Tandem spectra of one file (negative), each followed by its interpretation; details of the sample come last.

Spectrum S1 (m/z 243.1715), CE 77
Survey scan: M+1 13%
strong [> 50 %] at m/z 243.1718 [C12H23N2O3- (precursor)], 130.0882 [C6H12NO2-].
medium [10–50 %] at m/z 199.1818 [C11H23N2O-], 143.2229.
Ion C12H23N2O3-, likely [M-H]- of C12H24N2O3; structure open. Likely class: Carboxylic acids and derivatives. Eluted at 2.3 min.
Chance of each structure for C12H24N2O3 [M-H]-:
  Leucylleucine, CC(C)CC(N)C(=O)NC(CC(C)C)C(=O)O 0.30
  H-Leu-Ile-OH, CCC(C)C(NC(=O)C(N)CC(C)C)C(=O)O 0.13
  H-Ile-Leu-OH, CCC(C)C(N)C(=O)NC(CC(C)C)C(=O)O 0.05
  Isoleucylisoleucine, CCC(C)C(N)C(=O)NC(C(=O)O)C(C)CC 0.04
  something else 0.48

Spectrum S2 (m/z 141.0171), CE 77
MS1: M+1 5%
strong [> 50 %] at m/z 59.0139 [C2H3O2-].
Ion formula probably C4H6NaO4-. This ion alone may not settle the call. Eluted at 2.3 min.

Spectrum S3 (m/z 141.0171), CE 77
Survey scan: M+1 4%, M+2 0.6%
strong [> 50 %] at m/z 59.0139 [C2H3O2-].
Ion formula probably C4H6NaO4-. This ion alone may not settle the call. Eluted at 2.3 min.

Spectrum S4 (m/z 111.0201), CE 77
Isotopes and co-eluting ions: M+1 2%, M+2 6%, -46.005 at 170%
strong [> 50 %] at m/z 41.9986 [CNO-], 111.0202 [C4H3N2O2- (precursor)].
weak [≤ 10 %] at m/z 42.9389, 104.2367, 61.4080, 65.4297.
Ion formula probably C4H3N2O2-. Eluted at 2.2 min.

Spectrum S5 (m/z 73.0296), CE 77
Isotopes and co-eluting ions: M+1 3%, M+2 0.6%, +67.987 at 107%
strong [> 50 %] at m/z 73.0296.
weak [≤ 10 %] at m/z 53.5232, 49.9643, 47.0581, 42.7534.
Ion formula probably C3H5O2-. A better scan would help confirm this. Eluted at 2.2 min.

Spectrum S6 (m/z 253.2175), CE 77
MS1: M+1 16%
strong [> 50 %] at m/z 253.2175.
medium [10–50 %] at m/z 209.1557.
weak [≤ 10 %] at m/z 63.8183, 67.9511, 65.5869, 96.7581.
Composition C16H29O2-; not identified further. A better scan would help confirm this. Eluted at 2.2 min.

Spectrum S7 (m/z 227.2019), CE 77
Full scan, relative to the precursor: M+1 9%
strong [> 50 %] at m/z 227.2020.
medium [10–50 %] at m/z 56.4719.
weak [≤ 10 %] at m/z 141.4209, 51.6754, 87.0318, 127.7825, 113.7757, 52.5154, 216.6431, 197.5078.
Ion formula probably C14H27O2-. A better scan would help confirm this. Eluted at 2.2 min.

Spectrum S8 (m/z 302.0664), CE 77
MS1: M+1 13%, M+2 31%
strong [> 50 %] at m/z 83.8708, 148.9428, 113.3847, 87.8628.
Ion formula probably C10H13ClN5O4-. Much of the strong signal is not assigned to this ion. Eluted at 2.2 min.

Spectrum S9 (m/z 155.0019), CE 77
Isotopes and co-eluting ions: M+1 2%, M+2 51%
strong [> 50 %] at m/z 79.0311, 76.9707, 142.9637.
Ion formula probably C3H7O5S-. A better scan would help confirm this. Eluted at 2.3 min.

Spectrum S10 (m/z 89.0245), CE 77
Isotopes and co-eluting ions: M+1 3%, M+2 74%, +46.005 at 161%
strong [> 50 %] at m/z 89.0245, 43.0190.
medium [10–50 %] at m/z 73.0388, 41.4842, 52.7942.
Composition C3H5O3-; not identified further. A better scan would help confirm this. Eluted at 2.3 min.

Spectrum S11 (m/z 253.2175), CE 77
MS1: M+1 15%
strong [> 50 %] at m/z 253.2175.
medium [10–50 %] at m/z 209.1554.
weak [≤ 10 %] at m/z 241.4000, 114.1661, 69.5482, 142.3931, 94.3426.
Composition C16H29O2-; not identified further. A better scan would help confirm this. Eluted at 2.3 min.

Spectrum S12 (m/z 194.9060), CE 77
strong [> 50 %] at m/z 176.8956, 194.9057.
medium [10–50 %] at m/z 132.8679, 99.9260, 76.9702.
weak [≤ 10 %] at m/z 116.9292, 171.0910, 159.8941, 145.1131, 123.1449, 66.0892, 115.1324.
Likely inorganic or metal-containing ion. Eluted at 2.2 min.

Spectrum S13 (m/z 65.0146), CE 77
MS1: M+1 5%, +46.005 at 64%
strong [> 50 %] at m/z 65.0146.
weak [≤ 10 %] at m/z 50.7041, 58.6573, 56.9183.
Composition C3HN2-; not identified further. A better scan would help confirm this. Eluted at 2.3 min.

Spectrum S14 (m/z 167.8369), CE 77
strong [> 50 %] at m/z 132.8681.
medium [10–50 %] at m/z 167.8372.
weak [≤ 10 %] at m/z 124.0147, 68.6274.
Likely inorganic or metal-containing ion. A better scan would help confirm this. Eluted at 2.3 min.

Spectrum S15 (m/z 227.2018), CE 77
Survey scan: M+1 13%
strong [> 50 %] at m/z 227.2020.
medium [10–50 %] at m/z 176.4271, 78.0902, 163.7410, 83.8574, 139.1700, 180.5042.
Composition C14H27O2-; not identified further. A better scan would help confirm this. Eluted at 2.3 min.

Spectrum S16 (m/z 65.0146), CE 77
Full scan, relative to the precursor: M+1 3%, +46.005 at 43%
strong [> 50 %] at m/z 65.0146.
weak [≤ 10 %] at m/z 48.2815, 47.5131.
Composition C3HN2-; not identified further. A better scan would help confirm this. Eluted at 2.3 min.

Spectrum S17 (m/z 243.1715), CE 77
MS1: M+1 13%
strong [> 50 %] at m/z 243.1719 [C12H23N2O3- (precursor)], 130.0877 [C6H12NO2-], 199.1822 [C11H23N2O-].
medium [10–50 %] at m/z 95.4819, 109.2478, 92.2298.
Ion C12H23N2O3-, likely [M-H]- of C12H24N2O3; structure open. Likely class: Carboxylic acids and derivatives. Eluted at 2.2 min.
Chance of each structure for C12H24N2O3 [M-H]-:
  Leucylleucine, CC(C)CC(N)C(=O)NC(CC(C)C)C(=O)O 0.30
  H-Leu-Ile-OH, CCC(C)C(NC(=O)C(N)CC(C)C)C(=O)O 0.13
  H-Ile-Leu-OH, CCC(C)C(N)C(=O)NC(CC(C)C)C(=O)O 0.05
  Isoleucylisoleucine, CCC(C)C(N)C(=O)NC(C(=O)O)C(C)CC 0.04
  something else 0.48

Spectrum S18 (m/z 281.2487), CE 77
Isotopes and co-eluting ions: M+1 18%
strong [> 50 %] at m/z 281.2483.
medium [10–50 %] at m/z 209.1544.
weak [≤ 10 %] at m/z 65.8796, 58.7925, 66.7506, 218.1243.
Composition C18H33O2-; not identified further. A better scan would help confirm this. Eluted at 2.3 min.

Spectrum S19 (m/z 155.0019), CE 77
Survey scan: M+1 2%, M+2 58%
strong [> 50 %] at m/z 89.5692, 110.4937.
Ion formula probably C3H7O5S-. A better scan would help confirm this. Eluted at 2.3 min.

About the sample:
Sample origin: Escherichia coli
MS platform: Thermo Orbitrap Exploris 240
Sample: dose: 4x MIC; strain: clinical isolate; material: bacterial cell pellet; time: 0 h
Title: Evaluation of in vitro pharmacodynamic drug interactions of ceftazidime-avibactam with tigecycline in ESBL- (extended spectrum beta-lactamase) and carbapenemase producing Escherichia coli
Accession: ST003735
